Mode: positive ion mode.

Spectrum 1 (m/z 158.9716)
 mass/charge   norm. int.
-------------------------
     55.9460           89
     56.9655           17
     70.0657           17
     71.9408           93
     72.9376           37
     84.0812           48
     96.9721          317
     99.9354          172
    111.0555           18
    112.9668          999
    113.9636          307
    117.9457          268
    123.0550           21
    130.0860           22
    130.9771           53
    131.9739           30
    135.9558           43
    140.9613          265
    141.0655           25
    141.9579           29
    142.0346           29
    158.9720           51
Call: Likely inorganic or metal-containing ion. (p = 0.80). Retention 74 s.

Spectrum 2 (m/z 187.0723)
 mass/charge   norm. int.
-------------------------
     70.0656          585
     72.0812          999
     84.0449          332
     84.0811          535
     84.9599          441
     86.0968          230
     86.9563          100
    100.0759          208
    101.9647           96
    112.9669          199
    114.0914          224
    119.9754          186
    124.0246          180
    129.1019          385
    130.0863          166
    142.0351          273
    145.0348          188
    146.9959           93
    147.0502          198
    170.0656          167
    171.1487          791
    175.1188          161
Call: Low-mass fragments fit 100.0759 C5H10NO+, 84.0811 C5H10N+, 84.0449 C4H6NO+, 72.0812 C4H10N+, 70.0656 C4H8N+. Possible markers: 84.0811 (lysine or pipecolate immonium), 84.0449 (glutamate or glutamine fragment), 70.0656 (proline immonium). Retention 76 s.

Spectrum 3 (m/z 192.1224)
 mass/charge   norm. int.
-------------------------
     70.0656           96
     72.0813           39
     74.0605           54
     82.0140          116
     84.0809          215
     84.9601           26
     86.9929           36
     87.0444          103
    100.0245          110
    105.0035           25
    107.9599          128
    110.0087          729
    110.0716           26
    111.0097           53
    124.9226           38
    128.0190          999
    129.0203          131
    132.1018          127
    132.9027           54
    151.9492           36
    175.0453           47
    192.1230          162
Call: Ion formula probably C8H18NO4+. Much of the strong signal is not assigned to this ion. Retention 79 s.

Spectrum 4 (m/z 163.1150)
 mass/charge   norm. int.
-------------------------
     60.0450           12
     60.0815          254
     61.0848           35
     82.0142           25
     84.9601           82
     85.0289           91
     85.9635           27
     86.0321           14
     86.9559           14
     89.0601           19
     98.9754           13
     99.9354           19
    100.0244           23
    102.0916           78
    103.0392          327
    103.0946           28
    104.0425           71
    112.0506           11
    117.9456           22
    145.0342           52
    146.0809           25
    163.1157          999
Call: The ion is C7H16NO3+. Class: Organonitrogen compounds. The selected precursor is its M+1 isotope peak. (p = 0.98). Retention 76 s.

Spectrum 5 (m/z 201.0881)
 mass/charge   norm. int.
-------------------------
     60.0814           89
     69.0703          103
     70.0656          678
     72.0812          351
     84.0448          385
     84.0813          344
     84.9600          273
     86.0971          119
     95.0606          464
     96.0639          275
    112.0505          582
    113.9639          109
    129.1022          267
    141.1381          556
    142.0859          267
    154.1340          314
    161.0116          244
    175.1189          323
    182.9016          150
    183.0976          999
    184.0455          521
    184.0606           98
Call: Low-mass fragments fit 129.1022 C6H13N2O+, 95.0606 C5H7N2+, 86.0971 C5H12N+, 84.0813 C5H10N+, 84.0448 C4H6NO+, 72.0812 C4H10N+, 70.0656 C4H8N+, 69.0703 C5H9+, 60.0814 C3H10N+. Possible markers: 84.0813 (lysine or pipecolate immonium), 84.0448 (glutamate or glutamine fragment), 70.0656 (proline immonium). Retention 75 s.

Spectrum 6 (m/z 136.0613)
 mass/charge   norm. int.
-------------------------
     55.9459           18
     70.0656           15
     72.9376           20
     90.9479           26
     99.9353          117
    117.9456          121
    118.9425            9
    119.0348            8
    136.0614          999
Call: The ion is C5H6N5+. Retention 79 s.

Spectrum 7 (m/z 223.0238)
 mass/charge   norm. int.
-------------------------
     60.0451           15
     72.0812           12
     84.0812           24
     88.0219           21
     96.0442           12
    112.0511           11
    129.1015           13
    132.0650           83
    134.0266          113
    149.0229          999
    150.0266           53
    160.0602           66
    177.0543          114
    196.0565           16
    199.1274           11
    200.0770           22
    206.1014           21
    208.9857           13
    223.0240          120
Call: Candidate ion formulas, none certain: C10H7O6+ 0.16. Retention 80 s.

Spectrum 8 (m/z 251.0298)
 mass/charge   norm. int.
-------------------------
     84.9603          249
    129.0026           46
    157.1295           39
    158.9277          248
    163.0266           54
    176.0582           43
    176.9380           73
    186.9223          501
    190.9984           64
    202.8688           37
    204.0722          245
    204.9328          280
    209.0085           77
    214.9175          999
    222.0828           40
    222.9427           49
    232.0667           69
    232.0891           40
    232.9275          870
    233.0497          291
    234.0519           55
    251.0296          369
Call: Likely inorganic or metal-containing ion. (p = 0.80). Retention 80 s.

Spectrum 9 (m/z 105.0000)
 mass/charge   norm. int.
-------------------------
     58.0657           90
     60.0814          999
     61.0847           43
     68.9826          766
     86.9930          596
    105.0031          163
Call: No annotation. Retention 74 s.

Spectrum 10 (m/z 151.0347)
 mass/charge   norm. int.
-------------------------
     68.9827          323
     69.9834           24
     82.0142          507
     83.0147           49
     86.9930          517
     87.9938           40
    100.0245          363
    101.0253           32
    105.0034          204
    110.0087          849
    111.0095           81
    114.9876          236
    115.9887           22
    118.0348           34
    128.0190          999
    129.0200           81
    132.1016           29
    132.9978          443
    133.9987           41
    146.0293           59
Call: Likely magnesium adduct ion: MgC5H7N2O2+. This scan alone may not settle the call. (p = 0.73). Retention 75 s.

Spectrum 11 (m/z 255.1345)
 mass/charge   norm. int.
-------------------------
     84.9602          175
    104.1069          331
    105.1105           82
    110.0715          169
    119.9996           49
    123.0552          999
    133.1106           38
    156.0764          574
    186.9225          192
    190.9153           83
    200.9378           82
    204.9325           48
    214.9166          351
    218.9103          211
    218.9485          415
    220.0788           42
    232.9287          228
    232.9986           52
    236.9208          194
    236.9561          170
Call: Low-mass fragments fit 123.0552 C6H7N2O+, 104.1069 C5H14NO+. Possible markers: 104.1069 (choline). Retention 77 s.

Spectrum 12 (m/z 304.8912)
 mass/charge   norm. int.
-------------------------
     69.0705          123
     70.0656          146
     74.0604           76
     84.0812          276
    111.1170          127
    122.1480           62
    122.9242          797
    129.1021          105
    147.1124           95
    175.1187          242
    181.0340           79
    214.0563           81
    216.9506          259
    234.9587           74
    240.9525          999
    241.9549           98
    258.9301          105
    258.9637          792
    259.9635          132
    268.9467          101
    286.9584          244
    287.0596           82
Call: Likely inorganic or metal-containing ion. (p = 0.80). Retention 78 s.

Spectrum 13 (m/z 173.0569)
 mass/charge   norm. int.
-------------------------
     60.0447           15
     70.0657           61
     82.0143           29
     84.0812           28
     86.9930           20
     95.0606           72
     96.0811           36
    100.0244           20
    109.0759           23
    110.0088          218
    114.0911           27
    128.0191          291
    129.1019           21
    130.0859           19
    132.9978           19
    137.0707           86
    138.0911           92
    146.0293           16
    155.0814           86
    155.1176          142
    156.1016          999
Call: Low-mass fragments fit 95.0606 C5H7N2+, 70.0657 C4H8N+. Retention 75 s.

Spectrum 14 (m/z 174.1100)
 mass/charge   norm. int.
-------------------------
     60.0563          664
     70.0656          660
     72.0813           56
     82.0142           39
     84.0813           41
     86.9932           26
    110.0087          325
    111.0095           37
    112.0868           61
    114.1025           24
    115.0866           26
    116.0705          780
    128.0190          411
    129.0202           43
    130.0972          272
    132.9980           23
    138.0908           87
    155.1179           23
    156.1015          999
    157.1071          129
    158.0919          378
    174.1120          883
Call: Likely formula C8H15NO3 ([M+H]+, ion C8H16NO3+). (p = 0.86). Retention 74 s.
Fragment ions: 70.0656 = C4H8N+; 72.0813 = C4H10N+; 84.0813 = C5H10N+ loss of C3H6O3; 116.0705 = C5H10NO2+ loss of C3H6O; 138.0908 = C8H12NO+ loss of 2 H2O; 156.1015 = C8H14NO2+ loss of H2O; 174.1120 = precursor
Candidates for C8H15NO3 [M+H]+, with the chance of each: 0.21 swainsonine, OC1CN2CCCC(O)C2C1O; 0.04 1,2,3,5,6,7,8,8a-octahydroindolizine-1,7,8-triol, OC1CCN2CCC(O)C2C1O; 0.75 other

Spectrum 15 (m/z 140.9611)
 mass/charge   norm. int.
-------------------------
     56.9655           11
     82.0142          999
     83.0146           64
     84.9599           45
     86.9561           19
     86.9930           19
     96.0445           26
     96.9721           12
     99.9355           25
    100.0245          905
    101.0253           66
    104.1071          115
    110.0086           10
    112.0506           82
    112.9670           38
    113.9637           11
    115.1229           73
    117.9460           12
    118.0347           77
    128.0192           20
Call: Unknown. Retention 76 s.

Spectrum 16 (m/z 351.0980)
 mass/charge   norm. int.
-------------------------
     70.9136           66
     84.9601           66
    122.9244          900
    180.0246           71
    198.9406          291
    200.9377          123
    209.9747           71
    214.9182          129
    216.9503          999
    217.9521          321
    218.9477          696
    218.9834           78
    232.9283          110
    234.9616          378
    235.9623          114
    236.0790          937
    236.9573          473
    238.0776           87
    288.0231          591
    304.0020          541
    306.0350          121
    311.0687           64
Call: Ion formula probably C19H20KO4+. Another ion of the same compound would help confirm this. Much of the strong signal is not assigned to this ion. Retention 76 s.

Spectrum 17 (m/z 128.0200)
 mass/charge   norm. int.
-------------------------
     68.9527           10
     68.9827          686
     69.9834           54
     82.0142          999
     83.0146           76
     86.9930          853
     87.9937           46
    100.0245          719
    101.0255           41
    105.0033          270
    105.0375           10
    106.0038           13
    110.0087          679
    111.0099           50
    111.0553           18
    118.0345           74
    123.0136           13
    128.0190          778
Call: Likely magnesium adduct ion: MgC3H6NO3+. (p = 0.56). Retention 77 s.

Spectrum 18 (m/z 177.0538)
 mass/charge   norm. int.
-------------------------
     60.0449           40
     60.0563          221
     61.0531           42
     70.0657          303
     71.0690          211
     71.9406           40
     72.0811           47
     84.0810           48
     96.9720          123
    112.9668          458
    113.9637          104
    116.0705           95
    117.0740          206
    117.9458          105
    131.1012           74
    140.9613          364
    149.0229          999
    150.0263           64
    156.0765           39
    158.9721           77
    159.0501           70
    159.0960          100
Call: Mass differences fit C2H4 to 149.0229. Low-mass fragments fit 116.0705 C5H10NO2+, 70.0657 C4H8N+. Possible markers: 70.0657 (proline immonium). Retention 77 s.

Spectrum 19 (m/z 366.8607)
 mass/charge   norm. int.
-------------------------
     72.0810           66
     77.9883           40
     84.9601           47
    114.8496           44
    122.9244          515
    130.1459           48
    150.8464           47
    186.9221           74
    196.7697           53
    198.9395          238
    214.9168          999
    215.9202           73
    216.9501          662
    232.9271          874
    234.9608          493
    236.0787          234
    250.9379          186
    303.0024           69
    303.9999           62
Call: Likely inorganic or metal-containing ion. (p = 0.80). Retention 74 s.

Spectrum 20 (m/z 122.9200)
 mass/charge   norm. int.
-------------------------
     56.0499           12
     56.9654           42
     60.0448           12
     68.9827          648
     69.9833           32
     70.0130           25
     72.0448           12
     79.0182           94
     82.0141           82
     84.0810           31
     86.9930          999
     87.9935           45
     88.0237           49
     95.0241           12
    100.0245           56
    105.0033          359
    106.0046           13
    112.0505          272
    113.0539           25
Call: Unassigned. Retention 77 s.

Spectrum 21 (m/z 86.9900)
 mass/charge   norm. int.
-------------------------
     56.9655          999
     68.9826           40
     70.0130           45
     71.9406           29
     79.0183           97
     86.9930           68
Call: Likely inorganic or metal-containing ion. (p = 0.80). Retention 78 s.

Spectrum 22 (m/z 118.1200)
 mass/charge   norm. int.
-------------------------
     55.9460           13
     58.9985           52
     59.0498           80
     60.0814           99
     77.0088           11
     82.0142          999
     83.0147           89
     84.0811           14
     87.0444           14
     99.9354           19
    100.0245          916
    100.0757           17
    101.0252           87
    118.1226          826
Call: Ion formula probably C6H16NO+. Much of the strong signal is not assigned to this ion. Retention 77 s.

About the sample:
The study covers: Bacteria, Fungi
Mass spectrometer: Q Exactive Plus
Material: building material coupon swab
Setting: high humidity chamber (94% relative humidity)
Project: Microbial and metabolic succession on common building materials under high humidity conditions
Keywords: metabolomics, built environment
